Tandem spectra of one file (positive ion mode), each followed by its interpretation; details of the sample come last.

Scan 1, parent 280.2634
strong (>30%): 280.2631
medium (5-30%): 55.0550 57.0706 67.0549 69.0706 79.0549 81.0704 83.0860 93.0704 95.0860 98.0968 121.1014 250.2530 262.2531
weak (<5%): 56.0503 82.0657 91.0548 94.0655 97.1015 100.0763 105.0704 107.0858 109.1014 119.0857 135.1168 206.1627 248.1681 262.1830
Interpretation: A weak lead: SPB 18:2;O2, C18H35NO2, [M+H-H2O]+. Confidence 0.66. Retention 9.5 min.
Assigned peaks: m/z 55.0550 C4H7+; m/z 56.0503 C3H6N+; m/z 57.0706 C4H9+; m/z 67.0549 C5H7+; m/z 69.0706 C5H9+; m/z 79.0549 C6H7+; m/z 81.0704 C6H9+; m/z 82.0657 C5H8N+; m/z 83.0860 C6H11+; m/z 91.0548 C7H7+; m/z 93.0704 C7H9+; m/z 94.0655 C6H8N+; m/z 95.0860 C7H11+; m/z 97.1015 C7H13+; m/z 98.0968 C6H12N+; m/z 100.0763 C5H10NO+; m/z 105.0704 C8H9+; m/z 107.0858 C8H11+; m/z 109.1014 C8H13+; m/z 119.0857 C9H11+; m/z 121.1014 C9H13+; m/z 135.1168 C10H15+; m/z 250.2530 C17H32N+ loss of CH2O; m/z 262.2531 C18H32N+ loss of H2O; m/z 280.2631 C18H34NO+ (precursor)

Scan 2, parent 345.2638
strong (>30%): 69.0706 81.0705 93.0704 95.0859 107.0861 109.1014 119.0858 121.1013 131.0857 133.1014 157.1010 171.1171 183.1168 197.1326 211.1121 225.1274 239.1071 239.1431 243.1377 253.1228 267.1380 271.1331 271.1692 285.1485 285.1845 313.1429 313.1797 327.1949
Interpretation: Tentative composition C19H37O5+. This ion alone may not settle the call. Retention 9.4 min.

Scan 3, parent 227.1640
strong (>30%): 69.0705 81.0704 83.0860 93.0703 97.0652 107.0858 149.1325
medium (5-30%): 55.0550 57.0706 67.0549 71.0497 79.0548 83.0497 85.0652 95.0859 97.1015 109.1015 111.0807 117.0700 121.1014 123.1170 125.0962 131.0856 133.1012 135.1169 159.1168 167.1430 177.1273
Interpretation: C13H23O3+; most likely C13H22O3 as [M+H]+. No structure assigned. Likely class: Fatty Acyls. Confidence 0.76. Retention 10.4 min.
Assigned peaks: m/z 55.0550 C4H7+; m/z 57.0706 C4H9+; m/z 67.0549 C5H7+; m/z 69.0705 C5H9+; m/z 71.0497 C4H7O+; m/z 79.0548 C6H7+; m/z 81.0704 C6H9+; m/z 83.0497 C5H7O+; m/z 83.0860 C6H11+; m/z 85.0652 C5H9O+; m/z 93.0703 C7H9+; m/z 95.0859 C7H11+; m/z 97.0652 C6H9O+; m/z 97.1015 C7H13+; m/z 107.0858 C8H11+; m/z 109.1015 C8H13+; m/z 111.0807 C7H11O+; m/z 117.0700 C9H9+; m/z 121.1014 C9H13+; m/z 123.1170 C9H15+; m/z 125.0962 C8H13O+; m/z 131.0856 C10H11+ loss of C3H12O3; m/z 133.1012 C10H13+ loss of C3H10O3; m/z 135.1169 C10H15+ loss of C3H8O3; m/z 149.1325 C11H17+ loss of C2H6O3; m/z 159.1168 C12H15+ loss of CH8O3; m/z 167.1430 C11H19O+ loss of C2H4O2; m/z 177.1273 C12H17O+ loss of CH6O2

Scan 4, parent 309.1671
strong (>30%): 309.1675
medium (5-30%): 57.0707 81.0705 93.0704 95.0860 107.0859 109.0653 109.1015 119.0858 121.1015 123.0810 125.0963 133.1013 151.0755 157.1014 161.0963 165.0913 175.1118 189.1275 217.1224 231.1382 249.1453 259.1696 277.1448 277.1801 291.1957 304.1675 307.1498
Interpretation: C15H26NaO5+; most likely C15H26O5 as [M+Na]+. No structure assigned. This ion alone may not settle the call. Confidence 0.76. Retention 9.3 min.
Assigned peaks: m/z 57.0707 C4H9+; m/z 81.0705 C6H9+; m/z 93.0704 C7H9+; m/z 95.0860 C7H11+; m/z 107.0859 C8H11+; m/z 109.0653 C7H9O+; m/z 109.1015 C8H13+; m/z 119.0858 C9H11+; m/z 121.1015 C9H13+; m/z 123.0810 C8H11O+; m/z 125.0963 C8H13O+; m/z 133.1013 C10H13+; m/z 151.0755 C9H11O2+; m/z 157.1014 C12H13+; m/z 161.0963 C11H13O+; m/z 165.0913 C10H13O2+; m/z 175.1118 C12H15O+; m/z 189.1275 C13H17O+; m/z 217.1224 C14H17O2+ loss of CH9NaO3; m/z 231.1382 C15H19O2+ loss of H7NaO3; m/z 309.1675 C15H26NaO5+ (precursor)

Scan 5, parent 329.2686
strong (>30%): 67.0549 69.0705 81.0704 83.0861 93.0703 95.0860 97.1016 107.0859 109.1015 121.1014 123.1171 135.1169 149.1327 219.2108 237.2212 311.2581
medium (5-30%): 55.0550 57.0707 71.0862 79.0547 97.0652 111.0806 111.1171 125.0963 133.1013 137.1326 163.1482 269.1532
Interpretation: C19H37O4+; most likely C19H36O4 as [M+H]+. No structure assigned. Likely class: Glycerolipids. Confidence 0.93. Retention 10.1 min.
Assigned peaks: m/z 55.0550 C4H7+; m/z 57.0707 C4H9+; m/z 67.0549 C5H7+; m/z 69.0705 C5H9+; m/z 71.0862 C5H11+; m/z 79.0547 C6H7+; m/z 81.0704 C6H9+; m/z 83.0861 C6H11+; m/z 93.0703 C7H9+; m/z 95.0860 C7H11+; m/z 97.0652 C6H9O+; m/z 97.1016 C7H13+; m/z 107.0859 C8H11+; m/z 109.1015 C8H13+; m/z 111.0806 C7H11O+; m/z 111.1171 C8H15+; m/z 121.1014 C9H13+; m/z 123.1171 C9H15+; m/z 125.0963 C8H13O+; m/z 133.1013 C10H13+; m/z 135.1169 C10H15+; m/z 137.1326 C10H17+; m/z 149.1327 C11H17+; m/z 163.1482 C12H19+; m/z 219.2108 C16H27+; m/z 237.2212 C16H29O+ loss of C3H8O3; m/z 311.2581 C19H35O3+ loss of H2O

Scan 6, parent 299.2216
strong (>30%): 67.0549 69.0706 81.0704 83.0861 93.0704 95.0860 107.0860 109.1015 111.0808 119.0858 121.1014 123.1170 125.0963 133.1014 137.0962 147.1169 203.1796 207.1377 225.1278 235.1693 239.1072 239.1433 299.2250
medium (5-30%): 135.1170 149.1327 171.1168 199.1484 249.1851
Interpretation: Tentative formulas, best first: C17H31O4+ (score 0.64, explains 71%). The first would be C17H30O4 as [M+H]+. Assuming C17H31O4+: main product ions: 249.1851 C16H25O2+, 235.1693 C15H23O2+, 203.1796 C15H23+, 199.1484 C15H19+, 149.1327 C11H17+, 147.1169 C11H15+, 137.0962 C9H13O+, 135.1170 C10H15+, 133.1014 C10H13+, 125.0963 C8H13O+, 123.1170 C9H15+, 121.1014 C9H13+, 119.0858 C9H11+, 111.0808 C7H11O+, 109.1015 C8H13+, 107.0860 C8H11+, 95.0860 C7H11+, 93.0704 C7H9+, 83.0861 C6H11+, 81.0704 C6H9+, 69.0706 C5H9+, 67.0549 C5H7+. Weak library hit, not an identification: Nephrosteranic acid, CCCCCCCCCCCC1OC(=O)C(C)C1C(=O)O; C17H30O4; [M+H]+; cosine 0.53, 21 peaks. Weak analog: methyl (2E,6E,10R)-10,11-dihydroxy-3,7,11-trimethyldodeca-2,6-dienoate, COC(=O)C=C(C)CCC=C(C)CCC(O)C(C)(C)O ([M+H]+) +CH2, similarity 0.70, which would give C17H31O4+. Retention 9.7 min.

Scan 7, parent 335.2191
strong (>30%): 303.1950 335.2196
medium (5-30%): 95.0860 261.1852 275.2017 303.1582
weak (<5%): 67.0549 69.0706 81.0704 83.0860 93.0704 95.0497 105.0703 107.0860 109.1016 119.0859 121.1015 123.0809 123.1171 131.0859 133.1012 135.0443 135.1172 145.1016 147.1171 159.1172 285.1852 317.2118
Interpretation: Tentative composition C18H32NaO4+. This ion alone may not settle the call. Confidence 0.56. Retention 10.5 min.
Assigned peaks: m/z 67.0549 C5H7+; m/z 69.0706 C5H9+; m/z 81.0704 C6H9+; m/z 83.0860 C6H11+; m/z 93.0704 C7H9+; m/z 95.0497 C6H7O+; m/z 95.0860 C7H11+; m/z 105.0703 C8H9+; m/z 107.0860 C8H11+; m/z 109.1016 C8H13+; m/z 119.0859 C9H11+; m/z 121.1015 C9H13+; m/z 123.0809 C8H11O+; m/z 123.1171 C9H15+; m/z 131.0859 C10H11+; m/z 133.1012 C10H13+; m/z 135.0443 C8H7O2+; m/z 135.1172 C10H15+; m/z 145.1016 C11H13+; m/z 147.1171 C11H15+; m/z 159.1172 C12H15+; m/z 261.1852 C17H25O2+ loss of CH7NaO2; m/z 275.2017 C18H27O2+ loss of H5NaO2; m/z 303.1950 C17H28NaO3+ loss of CH4O; m/z 335.2196 C18H32NaO4+ (precursor)

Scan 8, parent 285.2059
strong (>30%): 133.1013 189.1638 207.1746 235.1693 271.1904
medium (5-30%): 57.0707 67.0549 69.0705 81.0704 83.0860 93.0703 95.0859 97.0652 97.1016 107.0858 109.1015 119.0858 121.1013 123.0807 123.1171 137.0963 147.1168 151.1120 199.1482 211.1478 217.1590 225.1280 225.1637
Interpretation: C16H29O4+; most likely C16H28O4 as [M+H]+. No structure assigned. Confidence 0.71. Retention 10.2 min.
Assigned peaks: m/z 57.0707 C4H9+; m/z 67.0549 C5H7+; m/z 69.0705 C5H9+; m/z 81.0704 C6H9+; m/z 83.0860 C6H11+; m/z 93.0703 C7H9+; m/z 95.0859 C7H11+; m/z 97.0652 C6H9O+; m/z 97.1016 C7H13+; m/z 107.0858 C8H11+; m/z 109.1015 C8H13+; m/z 119.0858 C9H11+; m/z 121.1013 C9H13+; m/z 123.0807 C8H11O+; m/z 123.1171 C9H15+; m/z 133.1013 C10H13+; m/z 137.0963 C9H13O+; m/z 147.1168 C11H15+; m/z 151.1120 C10H15O+; m/z 189.1638 C14H21+ loss of C2H8O4; m/z 199.1482 C15H19+ loss of CH10O4; m/z 207.1746 C14H23O+ loss of C2H6O3; m/z 217.1590 C15H21O+ loss of CH8O3; m/z 235.1693 C15H23O2+ loss of CH6O2; m/z 271.1904 C15H27O4+ loss of CH2

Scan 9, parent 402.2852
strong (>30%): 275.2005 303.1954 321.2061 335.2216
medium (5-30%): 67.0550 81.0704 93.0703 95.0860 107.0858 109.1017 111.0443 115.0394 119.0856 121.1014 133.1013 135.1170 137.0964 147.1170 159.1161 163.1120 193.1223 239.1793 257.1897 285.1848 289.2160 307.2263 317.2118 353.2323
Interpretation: C21H40NO6+; most likely C21H36O6 as [M+NH4]+. No structure assigned. Confidence 0.99. Retention 10.1 min.
Assigned peaks: m/z 67.0550 C5H7+; m/z 81.0704 C6H9+; m/z 93.0703 C7H9+; m/z 95.0860 C7H11+; m/z 107.0858 C8H11+; m/z 109.1017 C8H13+; m/z 111.0443 C6H7O2+; m/z 115.0394 C5H7O3+; m/z 119.0856 C9H11+; m/z 121.1014 C9H13+; m/z 133.1013 C10H13+; m/z 135.1170 C10H15+; m/z 137.0964 C9H13O+; m/z 147.1170 C11H15+; m/z 163.1120 C11H15O+; m/z 193.1223 C12H17O2+; m/z 239.1793 C18H23+; m/z 275.2005 C18H27O2+; m/z 285.1848 C19H25O2+; m/z 317.2118 C20H29O3+ loss of CH11NO3; m/z 321.2061 C19H29O4+ loss of C2H11NO2

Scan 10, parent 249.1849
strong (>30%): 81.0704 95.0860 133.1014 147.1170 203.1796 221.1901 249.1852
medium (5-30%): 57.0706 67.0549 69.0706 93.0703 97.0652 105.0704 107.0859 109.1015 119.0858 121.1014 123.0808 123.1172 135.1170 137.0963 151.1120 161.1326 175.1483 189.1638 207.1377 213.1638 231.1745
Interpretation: The ion is C16H25O2+. This scan alone may not settle the call. Confidence 0.98. Retention 10.4 min.
Assigned peaks: m/z 57.0706 C4H9+; m/z 67.0549 C5H7+; m/z 69.0706 C5H9+; m/z 81.0704 C6H9+; m/z 93.0703 C7H9+; m/z 95.0860 C7H11+; m/z 97.0652 C6H9O+; m/z 105.0704 C8H9+; m/z 107.0859 C8H11+; m/z 109.1015 C8H13+; m/z 119.0858 C9H11+; m/z 121.1014 C9H13+; m/z 123.0808 C8H11O+; m/z 123.1172 C9H15+; m/z 133.1014 C10H13+; m/z 135.1170 C10H15+; m/z 137.0963 C9H13O+; m/z 147.1170 C11H15+; m/z 151.1120 C10H15O+ loss of C6H10O; m/z 161.1326 C12H17+ loss of C4H8O2; m/z 175.1483 C13H19+ loss of C3H6O2; m/z 189.1638 C14H21+ loss of C2H4O2; m/z 203.1796 C15H23+ loss of CH2O2; m/z 207.1377 C13H19O2+ loss of C3H6; m/z 213.1638 C16H21+ loss of 2 H2O; m/z 221.1901 C15H25O+ loss of CO; m/z 231.1745 C16H23O+ loss of H2O; m/z 249.1852 C16H25O2+ (precursor)

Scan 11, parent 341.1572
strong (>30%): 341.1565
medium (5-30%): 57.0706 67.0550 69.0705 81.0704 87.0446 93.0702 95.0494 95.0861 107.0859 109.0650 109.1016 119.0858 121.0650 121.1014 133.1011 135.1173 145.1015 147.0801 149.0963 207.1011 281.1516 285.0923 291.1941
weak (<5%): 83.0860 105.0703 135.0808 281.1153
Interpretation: Tentative composition C15H26NaO7+. The call may need more than this one scan. Confidence 0.60. Retention 9.5 min.
Assigned peaks: m/z 57.0706 C4H9+; m/z 67.0550 C5H7+; m/z 69.0705 C5H9+; m/z 81.0704 C6H9+; m/z 83.0860 C6H11+; m/z 87.0446 C4H7O2+; m/z 93.0702 C7H9+; m/z 95.0494 C6H7O+; m/z 95.0861 C7H11+; m/z 105.0703 C8H9+; m/z 107.0859 C8H11+; m/z 109.0650 C7H9O+; m/z 109.1016 C8H13+; m/z 119.0858 C9H11+; m/z 121.0650 C8H9O+; m/z 121.1014 C9H13+; m/z 133.1011 C10H13+; m/z 135.0808 C9H11O+; m/z 135.1173 C10H15+; m/z 145.1015 C11H13+; m/z 147.0801 C10H11O+; m/z 149.0963 C10H13O+; m/z 341.1565 C15H26NaO7+ (precursor)

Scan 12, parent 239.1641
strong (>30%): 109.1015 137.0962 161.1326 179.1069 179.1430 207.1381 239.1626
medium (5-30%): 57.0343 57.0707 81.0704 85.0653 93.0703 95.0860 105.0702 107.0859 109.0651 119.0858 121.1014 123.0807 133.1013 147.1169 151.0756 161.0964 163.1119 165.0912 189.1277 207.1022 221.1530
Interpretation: Losses from the precursor: H2O to 221.1530, CH4O to 207.1381, C2H4O2 to 179.1430. Small ions: 163.1119 C11H15O+, 161.1326 C12H17+, 147.1169 C11H15+, 137.0962 C9H13O+, 133.1013 C10H13+, 123.0807 C8H11O+, 121.1014 C9H13+, 119.0858 C9H11+, 109.1015 C8H13+, 109.0651 C7H9O+, 107.0859 C8H11+, 105.0702 C8H9+, 95.0860 C7H11+, 93.0703 C7H9+, 85.0653 C5H9O+, 81.0704 C6H9+. Formula: undetermined. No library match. Retention 8.8 min.

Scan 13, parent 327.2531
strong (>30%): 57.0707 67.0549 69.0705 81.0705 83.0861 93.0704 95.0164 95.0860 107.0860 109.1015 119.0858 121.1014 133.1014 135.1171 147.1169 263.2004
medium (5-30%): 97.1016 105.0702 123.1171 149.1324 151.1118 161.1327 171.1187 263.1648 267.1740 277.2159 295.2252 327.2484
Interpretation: Tentatively dimethyl heptadec-8-enedioate, COC(=O)CCCCCCC=CCCCCCCCC(=O)OC or a related isomer (C19H34O4, [M+H]+). Confidence 0.51. Retention 10.3 min.
Assigned peaks: m/z 57.0707 C4H9+; m/z 67.0549 C5H7+; m/z 69.0705 C5H9+; m/z 81.0705 C6H9+; m/z 83.0861 C6H11+; m/z 93.0704 C7H9+; m/z 95.0860 C7H11+; m/z 97.1016 C7H13+; m/z 105.0702 C8H9+; m/z 107.0860 C8H11+; m/z 109.1015 C8H13+; m/z 119.0858 C9H11+; m/z 121.1014 C9H13+; m/z 123.1171 C9H15+; m/z 133.1014 C10H13+; m/z 135.1171 C10H15+; m/z 147.1169 C11H15+; m/z 149.1324 C11H17+; m/z 151.1118 C10H15O+; m/z 161.1327 C12H17+; m/z 263.2004 C17H27O2+ loss of C2H8O2
Chance of each structure for C19H34O4 [M+H]+: dimethyl heptadec-8-enedioate, COC(=O)CCCCCCC=CCCCCCCCC(=O)OC (32%); something else (68%)

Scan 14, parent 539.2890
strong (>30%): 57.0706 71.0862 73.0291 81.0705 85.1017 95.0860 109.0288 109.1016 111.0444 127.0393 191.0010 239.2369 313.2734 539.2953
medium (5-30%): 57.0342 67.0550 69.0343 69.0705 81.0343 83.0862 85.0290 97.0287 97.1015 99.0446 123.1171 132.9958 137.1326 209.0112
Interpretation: Small ions: 137.1326 C10H17+, 127.0393 C6H7O3+, 123.1171 C9H15+, 111.0444 C6H7O2+, 109.1016 C8H13+, 109.0288 C6H5O2+, 99.0446 C5H7O2+, 97.1015 C7H13+, 97.0287 C5H5O2+, 95.0860 C7H11+, 85.1017 C6H13+, 85.0290 C4H5O2+, 83.0862 C6H11+, 81.0705 C6H9+, 73.0291 C3H5O2+, 71.0862 C5H11+, 69.0705 C5H9+. Formula: undetermined. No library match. Retention 10.2 min.

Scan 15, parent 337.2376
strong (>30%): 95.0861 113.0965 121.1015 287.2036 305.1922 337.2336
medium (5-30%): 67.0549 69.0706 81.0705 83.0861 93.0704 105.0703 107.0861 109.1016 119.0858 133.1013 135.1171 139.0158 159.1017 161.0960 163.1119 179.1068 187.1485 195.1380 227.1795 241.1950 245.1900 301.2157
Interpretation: Small ions: 163.1119 C11H15O+, 159.1017 C8H15O3+, 135.1171 C10H15+, 133.1013 C10H13+, 121.1015 C9H13+, 119.0858 C9H11+, 113.0965 C7H13O+, 109.1016 C8H13+, 107.0861 C8H11+, 105.0703 C8H9+, 95.0861 C7H11+, 93.0704 C7H9+, 83.0861 C6H11+, 81.0705 C6H9+, 67.0549 C5H7+. Formula: undetermined. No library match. Retention 10.3 min.

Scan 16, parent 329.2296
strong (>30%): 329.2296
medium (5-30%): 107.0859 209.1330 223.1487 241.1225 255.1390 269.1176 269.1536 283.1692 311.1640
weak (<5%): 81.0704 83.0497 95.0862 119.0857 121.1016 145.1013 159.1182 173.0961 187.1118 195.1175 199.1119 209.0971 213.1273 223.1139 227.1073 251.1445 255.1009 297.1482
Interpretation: The ion is C16H34NaO5+. This ion alone may not settle the call. Retention 8.9 min.

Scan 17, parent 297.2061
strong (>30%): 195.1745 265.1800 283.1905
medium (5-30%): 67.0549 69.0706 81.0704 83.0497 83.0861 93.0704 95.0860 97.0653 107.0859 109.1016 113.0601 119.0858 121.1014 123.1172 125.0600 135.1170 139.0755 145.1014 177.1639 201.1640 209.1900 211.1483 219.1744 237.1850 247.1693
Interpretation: Tentative composition C17H29O4+. Confidence 0.80. Retention 10.4 min.
Assigned peaks: m/z 67.0549 C5H7+; m/z 69.0706 C5H9+; m/z 81.0704 C6H9+; m/z 83.0497 C5H7O+; m/z 83.0861 C6H11+; m/z 93.0704 C7H9+; m/z 95.0860 C7H11+; m/z 97.0653 C6H9O+; m/z 107.0859 C8H11+; m/z 109.1016 C8H13+; m/z 113.0601 C6H9O2+; m/z 119.0858 C9H11+; m/z 121.1014 C9H13+; m/z 123.1172 C9H15+; m/z 125.0600 C7H9O2+; m/z 135.1170 C10H15+; m/z 139.0755 C8H11O2+; m/z 145.1014 C11H13+; m/z 177.1639 C13H21+; m/z 195.1745 C13H23O+; m/z 201.1640 C15H21+ loss of C2H8O4; m/z 209.1900 C14H25O+ loss of C3H4O3; m/z 211.1483 C16H19+ loss of CH10O4; m/z 219.1744 C15H23O+ loss of C2H6O3; m/z 237.1850 C15H25O2+ loss of C2H4O2; m/z 247.1693 C16H23O2+ loss of CH6O2; m/z 265.1800 C16H25O3+ loss of CH4O; m/z 283.1905 C16H27O4+ loss of CH2

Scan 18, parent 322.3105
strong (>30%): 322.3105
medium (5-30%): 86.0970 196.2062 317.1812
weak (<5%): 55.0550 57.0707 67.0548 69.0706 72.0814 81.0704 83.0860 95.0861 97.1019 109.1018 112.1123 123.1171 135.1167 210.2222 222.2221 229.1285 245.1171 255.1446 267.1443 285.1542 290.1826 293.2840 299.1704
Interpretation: Tentative composition C21H40NO+. Confidence 0.79. Retention 9.7 min.
Assigned peaks: m/z 55.0550 C4H7+; m/z 57.0707 C4H9+; m/z 67.0548 C5H7+; m/z 69.0706 C5H9+; m/z 72.0814 C4H10N+; m/z 81.0704 C6H9+; m/z 83.0860 C6H11+; m/z 86.0970 C5H12N+; m/z 95.0861 C7H11+; m/z 97.1019 C7H13+; m/z 109.1018 C8H13+; m/z 112.1123 C7H14N+; m/z 196.2062 C13H26N+; m/z 222.2221 C15H28N+; m/z 322.3105 C21H40NO+ (precursor)

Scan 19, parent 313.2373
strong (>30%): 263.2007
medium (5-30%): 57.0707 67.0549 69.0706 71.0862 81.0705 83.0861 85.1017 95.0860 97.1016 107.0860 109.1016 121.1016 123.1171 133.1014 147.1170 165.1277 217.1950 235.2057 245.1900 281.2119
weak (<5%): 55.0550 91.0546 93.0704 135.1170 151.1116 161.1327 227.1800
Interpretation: A weak lead: FA 17:2;O2 methyl ester, C18H32O4, [M+H]+. Confidence 0.53. Retention 10.6 min.
Assigned peaks: m/z 55.0550 C4H7+; m/z 57.0707 C4H9+; m/z 67.0549 C5H7+; m/z 69.0706 C5H9+; m/z 71.0862 C5H11+; m/z 81.0705 C6H9+; m/z 83.0861 C6H11+; m/z 85.1017 C6H13+; m/z 91.0546 C7H7+; m/z 93.0704 C7H9+; m/z 95.0860 C7H11+; m/z 97.1016 C7H13+; m/z 107.0860 C8H11+; m/z 109.1016 C8H13+; m/z 121.1016 C9H13+; m/z 123.1171 C9H15+; m/z 133.1014 C10H13+; m/z 135.1170 C10H15+; m/z 147.1170 C11H15+; m/z 151.1116 C10H15O+; m/z 161.1327 C12H17+; m/z 165.1277 C11H17O+; m/z 217.1950 C16H25+ loss of C2H8O4; m/z 227.1800 C17H23+ loss of CH10O4; m/z 235.2057 C16H27O+ loss of C2H6O3; m/z 245.1900 C17H25O+ loss of CH8O3; m/z 263.2007 C17H27O2+ loss of CH6O2; m/z 281.2119 C17H29O3+ loss of CH4O

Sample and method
Source given for the study: dissolved organic matter
Mass spectrometer: Q Exactive Plus
Preparation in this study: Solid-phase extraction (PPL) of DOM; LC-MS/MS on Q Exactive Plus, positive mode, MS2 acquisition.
Material: dissolved organic matter, PPL extract
Title: NIOZ data for DOM interlaboratory study
